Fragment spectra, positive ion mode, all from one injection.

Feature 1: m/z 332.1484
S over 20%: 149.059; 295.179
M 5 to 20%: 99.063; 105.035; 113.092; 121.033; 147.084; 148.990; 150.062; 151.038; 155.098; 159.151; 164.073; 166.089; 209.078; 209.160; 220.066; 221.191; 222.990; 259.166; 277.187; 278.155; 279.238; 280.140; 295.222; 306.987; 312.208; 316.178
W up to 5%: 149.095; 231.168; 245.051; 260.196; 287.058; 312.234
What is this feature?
Ion formula probably C18H22NO5+. Much of the strong signal is not assigned to this ion. Elutes at 273 s.

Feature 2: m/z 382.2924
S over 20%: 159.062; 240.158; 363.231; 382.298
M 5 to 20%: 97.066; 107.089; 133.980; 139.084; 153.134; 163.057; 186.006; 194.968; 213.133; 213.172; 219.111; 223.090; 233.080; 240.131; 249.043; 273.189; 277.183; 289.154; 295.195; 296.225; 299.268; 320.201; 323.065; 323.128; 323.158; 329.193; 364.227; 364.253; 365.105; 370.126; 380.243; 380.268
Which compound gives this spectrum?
Ion formula probably C22H40NO4+. A better scan would help confirm this. Much of the strong signal is not assigned to this ion. Elutes at 270 s.

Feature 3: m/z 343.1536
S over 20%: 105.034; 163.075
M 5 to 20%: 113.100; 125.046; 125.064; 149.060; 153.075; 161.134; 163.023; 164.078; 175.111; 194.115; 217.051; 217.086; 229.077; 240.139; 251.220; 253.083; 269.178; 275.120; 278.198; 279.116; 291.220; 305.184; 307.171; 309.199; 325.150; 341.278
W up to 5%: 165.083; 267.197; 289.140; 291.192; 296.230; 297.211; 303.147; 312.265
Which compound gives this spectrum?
[M+H]+ of C20H22O5; probably Di(propylene glycol) dibenzoate, CC(COCC(C)OC(=O)c1ccccc1)OC(=O)c1ccccc1 or a near isomer. Class: Benzene and substituted derivatives. Confidence 0.75. Elutes at 270 s.
Ranked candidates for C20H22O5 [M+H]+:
  Di(propylene glycol) dibenzoate, CC(COCC(C)OC(=O)c1ccccc1)OC(=O)c1ccccc1 0.45
  2-(2-benzoyloxypropoxy)propyl benzoate, CC(COC(=O)c1ccccc1)OCC(C)OC(=O)c1ccccc1 0.08
  3-(3-benzoyloxypropoxy)propyl benzoate, O=C(OCCCOCCCOC(=O)c1ccccc1)c1ccccc1 0.07
  something else 0.40
Peak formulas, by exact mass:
  m/z 217.086 C13H13O3+ loss of C7H10O2
  m/z 217.051 C12H9O4+ loss of C8H14O
  m/z 175.111 C12H15O+ loss of C8H8O4
  m/z 163.075 C10H11O2+ loss of C10H12O3
  m/z 161.134 C12H17+ loss of C8H6O5
  m/z 153.075 C5H13O5+ loss of C15H10
  m/z 149.060 C9H9O2+ loss of C11H14O3
  m/z 125.046 C3H9O5+
  m/z 105.034 C7H5O+

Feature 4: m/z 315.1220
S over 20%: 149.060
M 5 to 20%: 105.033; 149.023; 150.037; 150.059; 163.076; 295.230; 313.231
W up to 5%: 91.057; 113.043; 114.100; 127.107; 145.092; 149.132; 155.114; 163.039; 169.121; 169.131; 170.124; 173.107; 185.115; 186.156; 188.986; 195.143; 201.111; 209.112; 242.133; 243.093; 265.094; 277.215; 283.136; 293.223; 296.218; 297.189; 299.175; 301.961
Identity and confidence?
[M+H]+ of C18H18O5; a weak lead is Diethylene glycol dibenzoate, O=C(OCCOCCOC(=O)c1ccccc1)c1ccccc1 or something close to it. Confidence 0.58. Elutes at 273 s.
Ranked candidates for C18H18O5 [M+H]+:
  Diethylene glycol dibenzoate, O=C(OCCOCCOC(=O)c1ccccc1)c1ccccc1 0.43
  something else 0.57
Peak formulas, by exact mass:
  m/z 163.076 C10H11O2+ loss of C8H8O3
  m/z 149.060 C9H9O2+ loss of C9H10O3
  m/z 149.023 C8H5O3+ loss of C10H14O2
  m/z 105.033 C7H5O+

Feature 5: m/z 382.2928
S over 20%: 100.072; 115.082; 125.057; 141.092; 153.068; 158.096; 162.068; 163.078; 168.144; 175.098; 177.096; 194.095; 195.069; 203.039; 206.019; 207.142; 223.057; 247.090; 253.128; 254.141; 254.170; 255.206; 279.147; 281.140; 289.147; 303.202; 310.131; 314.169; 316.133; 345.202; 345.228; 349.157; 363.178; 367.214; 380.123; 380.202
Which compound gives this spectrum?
Ion formula probably C22H40NO4+. A better scan would help confirm this. Much of the strong signal is not assigned to this ion. Elutes at 267 s.

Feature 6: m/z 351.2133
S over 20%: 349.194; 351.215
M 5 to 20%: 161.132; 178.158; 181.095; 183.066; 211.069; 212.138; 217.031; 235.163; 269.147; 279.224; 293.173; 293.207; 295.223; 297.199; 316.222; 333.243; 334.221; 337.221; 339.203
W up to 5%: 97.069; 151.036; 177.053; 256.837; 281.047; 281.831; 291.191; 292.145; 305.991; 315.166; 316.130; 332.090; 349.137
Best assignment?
Ion formula probably C20H31O5+. A better scan would help confirm this. Elutes at 266 s.

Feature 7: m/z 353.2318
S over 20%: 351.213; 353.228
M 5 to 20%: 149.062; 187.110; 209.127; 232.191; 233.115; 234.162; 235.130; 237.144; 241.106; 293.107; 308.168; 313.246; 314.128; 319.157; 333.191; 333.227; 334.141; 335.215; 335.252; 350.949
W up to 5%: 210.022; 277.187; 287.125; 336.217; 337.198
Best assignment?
Ion formula probably C20H33O5+. A better scan would help confirm this. Elutes at 271 s.

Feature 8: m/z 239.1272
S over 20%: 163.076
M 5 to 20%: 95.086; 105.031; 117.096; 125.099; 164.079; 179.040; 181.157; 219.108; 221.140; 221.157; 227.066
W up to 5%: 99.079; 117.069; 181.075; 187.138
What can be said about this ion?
C13H19O4+; most likely C13H18O4 as [M+H]+. No structure assigned. A better scan would help confirm this. Confidence 0.93. Elutes at 272 s.
Ranked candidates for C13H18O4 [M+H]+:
  1-(2-hydroxypropoxy)propan-2-yl benzoate, CC(O)COCC(C)OC(=O)c1ccccc1 0.17
  1-(1-hydroxypropan-2-yloxy)propan-2-yl benzoate, CC(CO)OCC(C)OC(=O)c1ccccc1 0.08
  2-(2-hydroxypropoxy)propyl benzoate, CC(O)COC(C)COC(=O)c1ccccc1 0.08
  3-(3-hydroxypropoxy)propyl benzoate, O=C(OCCCOCCCO)c1ccccc1 0.05
  2-(1-hydroxypropan-2-yloxy)propyl benzoate, CC(CO)OC(C)COC(=O)c1ccccc1 0.04
  something else 0.58
Peak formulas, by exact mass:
  m/z 163.076 C10H11O2+ loss of C3H8O2
  m/z 117.069 C9H9+ loss of C4H10O4
  m/z 95.086 C7H11+ loss of C6H8O4

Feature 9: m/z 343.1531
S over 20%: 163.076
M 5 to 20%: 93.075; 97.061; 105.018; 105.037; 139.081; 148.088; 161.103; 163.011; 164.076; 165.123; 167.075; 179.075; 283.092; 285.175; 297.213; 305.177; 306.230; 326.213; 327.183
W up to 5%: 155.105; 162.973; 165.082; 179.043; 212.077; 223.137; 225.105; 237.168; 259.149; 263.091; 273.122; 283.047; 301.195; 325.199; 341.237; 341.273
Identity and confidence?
[M+H]+ of C20H22O5; probably Di(propylene glycol) dibenzoate, CC(COCC(C)OC(=O)c1ccccc1)OC(=O)c1ccccc1 or a near isomer. Confidence 0.75. Elutes at 269 s.
Ranked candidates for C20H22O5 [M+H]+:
  Di(propylene glycol) dibenzoate, CC(COCC(C)OC(=O)c1ccccc1)OC(=O)c1ccccc1 0.43
  3-(3-benzoyloxypropoxy)propyl benzoate, O=C(OCCCOCCCOC(=O)c1ccccc1)c1ccccc1 0.04
  2-(2-benzoyloxypropoxy)propyl benzoate, CC(COC(=O)c1ccccc1)OCC(C)OC(=O)c1ccccc1 0.03
  something else 0.50
Peak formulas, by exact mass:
  m/z 163.076 C10H11O2+ loss of C10H12O3
  m/z 105.018 C3H5O4+

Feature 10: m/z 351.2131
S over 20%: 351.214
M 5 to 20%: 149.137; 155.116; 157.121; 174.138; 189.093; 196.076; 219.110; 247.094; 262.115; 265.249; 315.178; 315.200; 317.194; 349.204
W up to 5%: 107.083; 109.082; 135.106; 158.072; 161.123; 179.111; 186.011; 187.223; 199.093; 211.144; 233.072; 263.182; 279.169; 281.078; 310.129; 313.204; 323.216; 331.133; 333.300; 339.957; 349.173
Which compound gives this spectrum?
Ion formula probably C20H31O5+. A better scan would help confirm this. Elutes at 268 s.

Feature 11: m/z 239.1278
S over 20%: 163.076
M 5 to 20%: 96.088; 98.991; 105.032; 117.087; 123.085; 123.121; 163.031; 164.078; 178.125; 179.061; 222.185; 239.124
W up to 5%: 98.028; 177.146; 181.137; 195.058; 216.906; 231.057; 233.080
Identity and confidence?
C13H19O4+; most likely C13H18O4 as [M+H]+. No structure assigned. Class: Benzene and substituted derivatives. A better scan would help confirm this. Confidence 0.93. Elutes at 269 s.
Ranked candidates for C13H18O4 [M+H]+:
  1-(2-hydroxypropoxy)propan-2-yl benzoate, CC(O)COCC(C)OC(=O)c1ccccc1 0.17
  1-(1-hydroxypropan-2-yloxy)propan-2-yl benzoate, CC(CO)OCC(C)OC(=O)c1ccccc1 0.08
  2-(2-hydroxypropoxy)propyl benzoate, CC(O)COC(C)COC(=O)c1ccccc1 0.08
  3-(3-hydroxypropoxy)propyl benzoate, O=C(OCCCOCCCO)c1ccccc1 0.05
  2-(1-hydroxypropan-2-yloxy)propyl benzoate, CC(CO)OC(C)COC(=O)c1ccccc1 0.04
  something else 0.58
Peak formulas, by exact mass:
  m/z 163.076 C10H11O2+ loss of C3H8O2
  m/z 105.032 C7H5O+ loss of C6H14O3

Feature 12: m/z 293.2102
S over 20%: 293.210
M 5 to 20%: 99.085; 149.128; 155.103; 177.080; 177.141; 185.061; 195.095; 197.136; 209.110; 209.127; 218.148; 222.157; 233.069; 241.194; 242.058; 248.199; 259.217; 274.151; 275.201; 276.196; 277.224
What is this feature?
The ion is C18H29O3+. A better scan would help confirm this. Much of the strong signal is not assigned to this ion. Elutes at 267 s.

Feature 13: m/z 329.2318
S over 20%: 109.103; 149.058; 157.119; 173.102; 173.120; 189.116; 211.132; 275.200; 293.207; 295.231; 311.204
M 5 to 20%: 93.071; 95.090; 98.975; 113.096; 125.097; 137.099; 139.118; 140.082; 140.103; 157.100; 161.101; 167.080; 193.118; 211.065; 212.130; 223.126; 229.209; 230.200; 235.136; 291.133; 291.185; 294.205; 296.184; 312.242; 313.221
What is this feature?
Ion formula probably C18H33O5+. A better scan would help confirm this. Much of the strong signal is not assigned to this ion. Elutes at 266 s.

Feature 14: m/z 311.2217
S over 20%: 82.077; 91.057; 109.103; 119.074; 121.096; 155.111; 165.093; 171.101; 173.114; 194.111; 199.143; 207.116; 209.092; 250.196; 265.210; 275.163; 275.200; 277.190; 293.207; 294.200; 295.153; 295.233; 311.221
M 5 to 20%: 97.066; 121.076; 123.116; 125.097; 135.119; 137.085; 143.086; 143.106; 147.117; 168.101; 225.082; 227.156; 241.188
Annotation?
Ion formula probably C18H31O4+. Much of the strong signal is not assigned to this ion. Elutes at 266 s.

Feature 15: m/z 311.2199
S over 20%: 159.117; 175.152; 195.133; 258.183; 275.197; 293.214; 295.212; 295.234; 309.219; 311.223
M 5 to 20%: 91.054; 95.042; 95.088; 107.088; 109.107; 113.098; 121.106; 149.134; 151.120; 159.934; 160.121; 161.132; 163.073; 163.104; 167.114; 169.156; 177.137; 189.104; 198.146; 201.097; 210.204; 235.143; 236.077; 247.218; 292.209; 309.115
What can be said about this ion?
Ion formula probably C18H31O4+. Much of the strong signal is not assigned to this ion. Elutes at 273 s.

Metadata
Source: Homo sapiens
MS platform: maXis
This injection: method: reverse phase C18, positive ESI, maXis II; clinical group: deceased; treatment: decomposition of donor body outdoors; extract: 80% methanol; material: skin swab
Study: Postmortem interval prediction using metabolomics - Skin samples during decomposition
